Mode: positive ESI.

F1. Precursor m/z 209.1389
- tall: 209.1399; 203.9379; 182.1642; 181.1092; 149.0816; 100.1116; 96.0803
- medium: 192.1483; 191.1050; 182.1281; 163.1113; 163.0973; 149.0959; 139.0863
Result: Losses from the precursor: HCN to 182.1281, C2H4 to 181.1092, C2H6O to 163.0973. Fragments with one fitting formula: 163.0973 C8H11N4+, 149.0816 C7H9N4+, 139.0863 C7H11N2O+, 100.1116 C6H14N+, 96.0803 C6H10N+. No formula scored well. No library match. RT = 0.5 min

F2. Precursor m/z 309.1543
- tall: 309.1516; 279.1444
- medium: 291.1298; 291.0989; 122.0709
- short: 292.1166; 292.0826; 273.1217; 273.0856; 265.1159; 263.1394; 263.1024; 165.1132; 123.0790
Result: Losses from the precursor: CH2O to 279.1444. Fragments with one fitting formula: 165.1132 C8H13N4+, 122.0709 C6H8N3+. No formula scored well. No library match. RT = 1.5 min

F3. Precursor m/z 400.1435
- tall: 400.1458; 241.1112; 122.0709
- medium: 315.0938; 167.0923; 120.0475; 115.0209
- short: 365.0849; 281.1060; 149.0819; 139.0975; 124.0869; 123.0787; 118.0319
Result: Fragments with one fitting formula: 167.0923 C7H11N4O+, 139.0975 C6H11N4+, 122.0709 C6H8N3+. No formula scored well. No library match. RT = 1.7 min

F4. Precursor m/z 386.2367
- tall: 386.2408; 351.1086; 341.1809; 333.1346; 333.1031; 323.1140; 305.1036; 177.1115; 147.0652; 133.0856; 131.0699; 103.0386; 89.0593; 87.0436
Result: Losses from the precursor: C2H7N to 341.1809. Fragments with one fitting formula: 133.0856 C6H13O3+, 131.0699 C6H11O3+, 103.0386 C4H7O3+, 89.0593 C4H9O2+, 87.0436 C4H7O2+. Commonly read as 133.0856 (polyethylene glycol unit), 89.0593 (polyethylene glycol unit), though other structures fit. Ranked ion formulas (unconfirmed): C16H36NO9+ (score 0.25, explains 62%). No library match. RT = 3.7 min

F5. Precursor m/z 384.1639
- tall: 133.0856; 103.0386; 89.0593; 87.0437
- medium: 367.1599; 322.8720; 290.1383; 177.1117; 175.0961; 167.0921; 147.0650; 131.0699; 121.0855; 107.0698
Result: Fragments with one fitting formula: 133.0856 C6H13O3+, 131.0699 C6H11O3+, 103.0386 C4H7O3+, 89.0593 C4H9O2+, 87.0437 C4H7O2+. Commonly read as 133.0856 (polyethylene glycol unit), 89.0593 (polyethylene glycol unit), though other structures fit. Ranked ion formulas (unconfirmed): C18H26NO8+ (score 0.71, explains 80%). If right, neutral C18H22O8, [M+NH4]+. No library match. RT = 4.2 min

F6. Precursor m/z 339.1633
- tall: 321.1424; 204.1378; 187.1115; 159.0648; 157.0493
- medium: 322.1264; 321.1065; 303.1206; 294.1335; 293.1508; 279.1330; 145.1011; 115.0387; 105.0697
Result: Fragments with one fitting formula: 159.0648 C7H11O4+, 157.0493 C7H9O4+, 145.1011 C11H13+, 115.0387 C5H7O3+, 105.0697 C8H9+. No formula scored well. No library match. RT = 4.3 min

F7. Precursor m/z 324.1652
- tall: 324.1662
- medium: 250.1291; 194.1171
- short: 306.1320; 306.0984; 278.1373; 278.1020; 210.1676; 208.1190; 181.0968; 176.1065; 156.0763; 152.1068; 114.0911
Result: Fragments with one fitting formula: 156.0763 C6H10N3O2+, 114.0911 C6H12NO+. Ranked ion formulas (unconfirmed): C14H22N5O4+ (score 0.31, explains 68%). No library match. RT = 4.3 min

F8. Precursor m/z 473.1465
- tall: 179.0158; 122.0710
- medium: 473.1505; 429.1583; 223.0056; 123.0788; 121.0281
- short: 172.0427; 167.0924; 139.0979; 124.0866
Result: Fragments with one fitting formula: 122.0710 C6H8N3+. Ranked ion formulas (unconfirmed): C22H25N4O6S+ (score 0.38, explains 100%). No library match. RT = 5.0 min

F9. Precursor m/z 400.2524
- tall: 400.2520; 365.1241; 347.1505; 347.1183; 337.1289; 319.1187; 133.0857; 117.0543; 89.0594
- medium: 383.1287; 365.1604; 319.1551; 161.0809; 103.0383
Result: The ion is C17H38NO9+. This scan alone may not settle the call. RT = 5.4 min

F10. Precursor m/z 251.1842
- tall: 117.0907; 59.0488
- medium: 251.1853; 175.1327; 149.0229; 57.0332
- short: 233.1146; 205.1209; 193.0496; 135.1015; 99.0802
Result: [M+H]+ of C12H26O5; a weak lead is Tetrapropylene glycol, CC(O)COC(C)COC(C)COC(C)CO or something close to it. (p = 0.50). RT = 5.9 min.
Structure candidates for C12H26O5 [M+H]+, most likely first: Tetrapropylene glycol, CC(O)COC(C)COC(C)COC(C)CO, p=26% | CC(O)COCC(C)OC(C)COCC(C)O, p=11% | something else, p=63%

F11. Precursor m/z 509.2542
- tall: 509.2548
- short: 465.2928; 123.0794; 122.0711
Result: The ion is C21H42NaO12+. Another ion of the same compound would help confirm this. RT = 6.7 min

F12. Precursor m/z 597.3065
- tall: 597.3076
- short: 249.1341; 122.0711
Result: The ion is C25H50NaO14+. Another ion of the same compound would help confirm this. RT = 7.6 min

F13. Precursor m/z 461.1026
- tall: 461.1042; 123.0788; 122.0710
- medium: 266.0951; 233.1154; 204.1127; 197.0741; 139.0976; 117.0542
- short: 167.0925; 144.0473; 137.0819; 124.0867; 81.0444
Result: Fragments with one fitting formula: 139.0976 C6H11N4+, 122.0710 C6H8N3+, 117.0542 C5H9O3+. Ranked ion formulas (unconfirmed): C21H22ClN4O4S+ (score 0.15, explains 100%). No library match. RT = 8.0 min

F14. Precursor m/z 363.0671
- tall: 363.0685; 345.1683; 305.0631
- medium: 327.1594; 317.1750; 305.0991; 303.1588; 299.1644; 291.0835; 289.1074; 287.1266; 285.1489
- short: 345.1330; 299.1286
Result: The ion is C15H16NaO9+. Another ion of the same compound would help confirm this. RT = 9.3 min

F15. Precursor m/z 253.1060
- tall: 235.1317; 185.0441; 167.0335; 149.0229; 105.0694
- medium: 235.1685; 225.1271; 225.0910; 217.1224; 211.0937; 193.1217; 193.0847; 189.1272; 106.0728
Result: Losses from the precursor: C5H8 to 185.0441. Fragments with one fitting formula: 105.0694 C8H9+. Ranked ion formulas (unconfirmed): C13H17O5+ (score 0.90, explains 59%). If right, neutral C13H16O5, [M+H]+. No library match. RT = 9.4 min

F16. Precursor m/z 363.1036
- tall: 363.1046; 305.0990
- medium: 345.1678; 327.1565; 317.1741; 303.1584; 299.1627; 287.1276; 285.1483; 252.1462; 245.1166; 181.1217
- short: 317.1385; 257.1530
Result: Tentative composition C16H20NaO8+. Another ion of the same compound would help confirm this. RT = 9.6 min

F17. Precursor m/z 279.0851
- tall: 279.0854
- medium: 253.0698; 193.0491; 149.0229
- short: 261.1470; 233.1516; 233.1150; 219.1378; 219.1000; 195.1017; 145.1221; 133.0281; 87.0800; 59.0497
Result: Tentative composition C14H15O6+. (p = 0.53). RT = 9.9 min

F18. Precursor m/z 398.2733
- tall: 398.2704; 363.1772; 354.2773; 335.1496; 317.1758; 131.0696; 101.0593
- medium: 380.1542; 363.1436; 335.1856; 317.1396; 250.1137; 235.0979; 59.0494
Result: Fragments with one fitting formula: 131.0696 C6H11O3+, 101.0593 C5H9O2+, 59.0494 C3H7O+. No formula scored well. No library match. RT = 9.9 min

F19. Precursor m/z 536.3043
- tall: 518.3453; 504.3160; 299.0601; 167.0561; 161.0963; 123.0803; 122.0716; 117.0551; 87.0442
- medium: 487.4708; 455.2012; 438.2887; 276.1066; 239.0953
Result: Tentative composition C25H46NO11+. (p = 0.60). RT = 10.0 min

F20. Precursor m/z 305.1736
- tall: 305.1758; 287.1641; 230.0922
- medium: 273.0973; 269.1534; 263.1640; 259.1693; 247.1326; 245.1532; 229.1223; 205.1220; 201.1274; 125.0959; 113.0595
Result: Losses from the precursor: H2O to 287.1641, C2H2O to 263.1640, CH2O2 to 259.1693, C2H4O2 to 245.1532. C18H25O4+; most likely C18H24O4 as [M+H]+. No structure assigned. (p = 0.72). RT = 10.8 min

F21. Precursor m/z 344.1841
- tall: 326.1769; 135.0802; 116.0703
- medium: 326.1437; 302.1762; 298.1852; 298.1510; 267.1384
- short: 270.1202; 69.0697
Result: Fragments with one fitting formula: 135.0802 C9H11O+, 116.0703 C5H10NO2+. Ranked ion formulas (unconfirmed): C20H26NO4+ (score 0.90, explains 40%). If right, neutral C20H25NO4, [M+H]+. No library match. RT = 11.0 min

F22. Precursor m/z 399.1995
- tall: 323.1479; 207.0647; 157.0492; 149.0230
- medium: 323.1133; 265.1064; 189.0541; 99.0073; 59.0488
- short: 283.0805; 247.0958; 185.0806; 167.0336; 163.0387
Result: C20H31O8+; most likely C20H30O8 as [M+H]+. No structure assigned. (p = 0.89). RT = 11.4 min.
Structure candidates for C20H30O8 [M+H]+, most likely first: bis[2-(2-hydroxypropoxy)propyl] benzene-1,4-dicarboxylate, CC(O)COC(C)COC(=O)c1ccc(C(=O)OCC(C)OCC(C)O)cc1, p=20% | CC(O)COCC(C)OC(=O)c1ccc(C(=O)OC(C)COCC(C)O)cc1, p=8% | bis[3-(3-hydroxypropoxy)propyl] benzene-1,4-dicarboxylate, O=C(OCCCOCCCO)c1ccc(C(=O)OCCCOCCCO)cc1, p=6% | bis[3-(3-hydroxypropoxy)propyl] benzene-1,3-dicarboxylate, O=C(OCCCOCCCO)c1cccc(C(=O)OCCCOCCCO)c1, p=5% | something else, p=61%

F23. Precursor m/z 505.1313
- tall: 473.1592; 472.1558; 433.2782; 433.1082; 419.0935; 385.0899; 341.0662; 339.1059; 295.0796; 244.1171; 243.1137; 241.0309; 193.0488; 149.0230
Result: Tentative composition C24H25O12+. RT = 11.5 min

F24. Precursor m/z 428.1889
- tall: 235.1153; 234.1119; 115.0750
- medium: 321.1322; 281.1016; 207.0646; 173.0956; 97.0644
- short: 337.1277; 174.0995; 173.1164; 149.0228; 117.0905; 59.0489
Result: Fragments with one fitting formula: 115.0750 C6H11O2+, 97.0644 C6H9O+. No formula scored well. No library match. RT = 12.5 min

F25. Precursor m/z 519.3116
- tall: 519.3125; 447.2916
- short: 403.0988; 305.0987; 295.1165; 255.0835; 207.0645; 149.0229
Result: C24H48NaO10+; most likely C24H48O10 as [M+Na]+. No structure assigned. (p = 0.79). RT = 12.7 min.
Structure candidates for C24H48O10 [M+Na]+, most likely first: CC(O)COC(C)COC(C)COC(C)COC(C)COC(C)COC(C)COCCC(=O)O, p=22% | CC(O)COC(C)COC(C)COC(C)COC(C)COC(C)COC(C)COC(C)C(=O)O (in silico), p=4% | CCCCCCCOCCOCCOCCOCCOCCOCCOCCOCCC(=O)O, p=3% | CC(CO)OCC(C)OCC(C)OCC(C)OCC(C)OCC(C)OCC(C)OCCC(=O)O (in silico), p=3% | something else, p=68%

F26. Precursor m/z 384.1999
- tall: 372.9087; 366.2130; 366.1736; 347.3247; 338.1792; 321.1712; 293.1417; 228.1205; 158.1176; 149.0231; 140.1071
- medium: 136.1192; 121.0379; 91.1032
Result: Fragments with one fitting formula: 158.1176 C8H16NO2+, 140.1071 C8H14NO+. No formula scored well. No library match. RT = 12.9 min

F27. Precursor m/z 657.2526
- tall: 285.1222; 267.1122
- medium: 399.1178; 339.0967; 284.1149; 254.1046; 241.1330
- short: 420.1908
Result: Tentative composition C35H37N4O9+. (p = 0.69). RT = 14.0 min

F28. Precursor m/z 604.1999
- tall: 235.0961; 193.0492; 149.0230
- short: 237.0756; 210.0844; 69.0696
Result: Tentative composition C29H34NO13+. (p = 0.61). RT = 15.0 min

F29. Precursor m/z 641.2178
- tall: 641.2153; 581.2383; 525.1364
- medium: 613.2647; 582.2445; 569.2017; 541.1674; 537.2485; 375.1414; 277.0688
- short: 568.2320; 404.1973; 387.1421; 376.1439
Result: C31H38NaO13+; most likely C31H38O13 as [M+Na]+. No structure assigned. (p = 0.78). RT = 15.9 min

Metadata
Source given for the study: environmental samples
MS platform: LTQ Orbitrap Elite
Study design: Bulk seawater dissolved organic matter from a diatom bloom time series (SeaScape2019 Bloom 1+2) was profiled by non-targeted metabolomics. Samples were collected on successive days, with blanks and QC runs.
Extract: solid phase extraction, PPL 200 mg
Material: bulk seawater dissolved organic matter
Title: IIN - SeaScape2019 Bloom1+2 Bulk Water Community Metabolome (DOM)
